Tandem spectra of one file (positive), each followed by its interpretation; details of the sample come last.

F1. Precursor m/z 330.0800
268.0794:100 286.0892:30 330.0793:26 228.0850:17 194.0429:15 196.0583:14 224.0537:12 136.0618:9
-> Likely formula C11H17NO9 ([M+Na]+, ion C11H17NNaO9+). Estimated probability 0.90. RT = 1.5 min.
Peak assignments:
- 194.0429 C7H9NNaO4+
- 196.0583 C7H11NNaO4+
- 224.0537 C8H11NNaO5+
- 228.0850 C8H15NNaO5+
- 268.0794 C10H15NNaO6+
- 286.0892 C10H17NNaO7+
- 330.0793 C11H17NNaO9+ precursor

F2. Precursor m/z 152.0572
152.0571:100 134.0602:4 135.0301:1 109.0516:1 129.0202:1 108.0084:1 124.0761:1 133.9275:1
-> Ion formula probably C5H6N5O+. RT = 1.7 min

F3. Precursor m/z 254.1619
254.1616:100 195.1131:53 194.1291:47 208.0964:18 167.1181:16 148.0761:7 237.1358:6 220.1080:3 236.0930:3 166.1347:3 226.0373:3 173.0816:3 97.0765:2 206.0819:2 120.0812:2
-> [M+H]+ of C11H19N5O2; a weak lead is Verpacamide A, NC(N)=NCCCC1NC(=O)C2CCCN2C1=O or something close to it. Likely class: Carboxylic acids and derivatives. Estimated probability 0.57. RT = 1.5 min.
Structure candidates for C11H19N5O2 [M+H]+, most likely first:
- Verpacamide A, NC(N)=NCCCC1NC(=O)C2CCCN2C1=O: 0.57
- not listed: 0.43
Peak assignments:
- 97.0765 C5H9N2+
- 120.0812 C8H10N+
- 148.0761 C9H10NO+
- 166.1347 C9H16N3+
- 167.1181 C9H15N2O+
- 173.0816 C9H9N4+
- 194.1291 C10H16N3O+
- 195.1131 C10H15N2O2+
- 208.0964 C9H12N4O2+•
- 237.1358 C11H17N4O2+
- 254.1616 C11H20N5O2+ precursor

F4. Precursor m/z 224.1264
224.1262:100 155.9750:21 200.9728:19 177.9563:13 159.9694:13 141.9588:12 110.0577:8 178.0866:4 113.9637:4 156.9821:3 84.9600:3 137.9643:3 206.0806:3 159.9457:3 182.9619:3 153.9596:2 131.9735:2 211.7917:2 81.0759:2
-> Ion formula probably C10H19NNaO3+. This ion alone may not settle the call. RT = 1.4 min

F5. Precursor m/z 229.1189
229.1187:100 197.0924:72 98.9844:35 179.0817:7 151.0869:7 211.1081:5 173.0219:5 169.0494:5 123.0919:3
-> Likely formula C10H16N2O4 ([M+H]+, ion C10H17N2O4+). Estimated probability 0.86. RT = 1.4 min.
Peak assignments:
- 123.0919 C7H11N2+
- 151.0869 C8H11N2O+
- 169.0494 C8H9O4+
- 179.0817 C9H11N2O2+
- 197.0924 C9H13N2O3+
- 211.1081 C10H15N2O3+
- 229.1187 C10H17N2O4+ precursor

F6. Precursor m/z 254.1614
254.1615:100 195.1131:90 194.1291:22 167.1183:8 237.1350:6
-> [M+H]+ of C11H19N5O2; a weak lead is Verpacamide A, NC(N)=NCCCC1NC(=O)C2CCCN2C1=O or something close to it. Likely class: Carboxylic acids and derivatives. Estimated probability 0.60. RT = 1.7 min.
Structure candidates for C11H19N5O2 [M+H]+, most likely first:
- Verpacamide A, NC(N)=NCCCC1NC(=O)C2CCCN2C1=O: 0.60
- not listed: 0.40
Peak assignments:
- 167.1183 C9H15N2O+
- 194.1291 C10H16N3O+
- 195.1131 C10H15N2O2+
- 237.1350 C11H17N4O2+
- 254.1615 C11H20N5O2+ precursor

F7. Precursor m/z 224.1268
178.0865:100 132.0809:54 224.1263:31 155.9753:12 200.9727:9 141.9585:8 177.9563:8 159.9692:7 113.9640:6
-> Ion formula probably C10H19NNaO3+. Much of the strong signal is not assigned to this ion. RT = 1.8 min

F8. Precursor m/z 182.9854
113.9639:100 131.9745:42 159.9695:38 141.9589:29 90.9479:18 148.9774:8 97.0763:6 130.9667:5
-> Reads as inorganic or metal-containing ion. Estimated probability 0.80. RT = 1.4 min

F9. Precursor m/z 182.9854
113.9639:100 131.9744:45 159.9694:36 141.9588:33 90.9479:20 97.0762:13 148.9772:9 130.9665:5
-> Reads as inorganic or metal-containing ion. Estimated probability 0.80. RT = 1.7 min

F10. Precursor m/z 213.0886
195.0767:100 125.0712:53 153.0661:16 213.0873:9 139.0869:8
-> [M+H]+ of C9H12N2O4; a weak lead is O=C(O)CC1NC(=O)C2CCCN2C1=O or something close to it. Likely class: Carboxylic acids and derivatives. Estimated probability 0.57. RT = 1.3 min.
Structure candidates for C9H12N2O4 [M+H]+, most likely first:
- O=C(O)CC1NC(=O)C2CCCN2C1=O: 0.57
- not listed: 0.43
Peak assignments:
- 125.0712 C6H9N2O+
- 139.0869 C7H11N2O+
- 153.0661 C7H9N2O2+
- 195.0767 C9H11N2O3+
- 213.0873 C9H13N2O4+ precursor

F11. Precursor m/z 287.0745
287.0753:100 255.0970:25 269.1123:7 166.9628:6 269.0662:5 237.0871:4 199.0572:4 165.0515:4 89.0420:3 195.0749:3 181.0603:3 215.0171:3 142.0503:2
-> Likely formula C10H16O8 ([M+Na]+, ion C10H16NaO8+). RT = 1.4 min

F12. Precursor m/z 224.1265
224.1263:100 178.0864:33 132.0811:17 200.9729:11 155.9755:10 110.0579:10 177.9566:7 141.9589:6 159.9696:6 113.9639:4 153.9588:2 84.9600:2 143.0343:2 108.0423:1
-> Ion formula probably C10H19NNaO3+. RT = 1.6 min

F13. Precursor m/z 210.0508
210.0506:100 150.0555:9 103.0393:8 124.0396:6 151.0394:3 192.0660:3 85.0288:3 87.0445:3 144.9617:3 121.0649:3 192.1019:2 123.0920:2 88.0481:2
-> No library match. Formula candidates: C8H8N3O4+, score 0.93. The first would be C8H7N3O4 as [M+H]+. Under C8H8N3O4+: peaks explained: 124.0396 C6H6NO2+, 85.0288 C4H5O2+. RT = 1.5 min

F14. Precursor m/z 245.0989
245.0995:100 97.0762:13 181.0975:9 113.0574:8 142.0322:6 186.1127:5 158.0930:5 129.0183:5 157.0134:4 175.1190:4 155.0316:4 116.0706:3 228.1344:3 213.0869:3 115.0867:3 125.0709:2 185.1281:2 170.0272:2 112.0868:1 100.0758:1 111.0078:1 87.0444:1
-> Ion formula probably C9H18NaO6+. This scan alone may not settle the call. RT = 1.7 min

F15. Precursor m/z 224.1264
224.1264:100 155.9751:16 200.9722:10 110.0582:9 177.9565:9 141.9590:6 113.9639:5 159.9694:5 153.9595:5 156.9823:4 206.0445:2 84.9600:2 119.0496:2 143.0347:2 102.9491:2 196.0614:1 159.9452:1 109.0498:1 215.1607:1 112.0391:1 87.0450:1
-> Ion formula probably C10H19NNaO3+. This ion alone may not settle the call. RT = 1.5 min

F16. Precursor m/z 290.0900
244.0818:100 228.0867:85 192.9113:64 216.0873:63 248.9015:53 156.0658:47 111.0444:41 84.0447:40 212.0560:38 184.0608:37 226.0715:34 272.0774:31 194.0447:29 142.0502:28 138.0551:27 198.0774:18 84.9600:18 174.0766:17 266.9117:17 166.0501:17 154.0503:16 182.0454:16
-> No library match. No confident formula. Small ions: 142.0502 C6H8NO3+, 84.0447 C4H6NO+. Commonly read as 84.0447 (glutamate or glutamine fragment), though other structures fit. RT = 1.7 min

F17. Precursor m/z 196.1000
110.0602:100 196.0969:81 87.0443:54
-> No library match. Formula candidates: C7H18NO3S+, score 0.77. The first would be C7H17NO3S as [M+H]+. Under C7H18NO3S+: main product ions: 110.0602 C6H8NO+, 87.0443 C4H7O2+. RT = 1.7 min

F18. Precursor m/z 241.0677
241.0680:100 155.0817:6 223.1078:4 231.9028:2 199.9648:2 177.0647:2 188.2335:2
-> Ion formula probably C9H14NaO6+. This ion alone may not settle the call. RT = 1.6 min

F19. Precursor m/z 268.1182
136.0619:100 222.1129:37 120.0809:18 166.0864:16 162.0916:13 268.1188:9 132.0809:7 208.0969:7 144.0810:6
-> Likely formula C13H17NO5 ([M+H]+, ion C13H18NO5+). RT = 1.7 min

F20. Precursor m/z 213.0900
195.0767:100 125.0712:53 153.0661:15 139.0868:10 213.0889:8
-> Ion formula probably C9H13N2O4+. Estimated probability 0.82. RT = 1.4 min.
Peak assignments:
- 125.0712 C6H9N2O+
- 139.0868 C7H11N2O+
- 153.0661 C7H9N2O2+
- 195.0767 C9H11N2O3+
- 213.0889 C9H13N2O4+ precursor

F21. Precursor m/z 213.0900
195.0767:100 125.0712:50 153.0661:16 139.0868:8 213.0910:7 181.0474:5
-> Ion formula probably C9H13N2O4+. Estimated probability 0.82. RT = 1.6 min.
Peak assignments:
- 125.0712 C6H9N2O+
- 139.0868 C7H11N2O+
- 153.0661 C7H9N2O2+
- 195.0767 C9H11N2O3+

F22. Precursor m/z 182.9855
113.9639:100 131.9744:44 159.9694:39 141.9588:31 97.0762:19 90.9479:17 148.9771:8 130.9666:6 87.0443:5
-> Reads as inorganic or metal-containing ion. Estimated probability 0.80. RT = 1.6 min

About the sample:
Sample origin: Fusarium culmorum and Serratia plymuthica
Instrument: Q-Exactive
Preparation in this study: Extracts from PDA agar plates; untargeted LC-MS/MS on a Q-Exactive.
Sample: medium: PDA agar; treatment: co-culture interaction zone
Dataset: Fusarium - Serratia Interaction
Tags: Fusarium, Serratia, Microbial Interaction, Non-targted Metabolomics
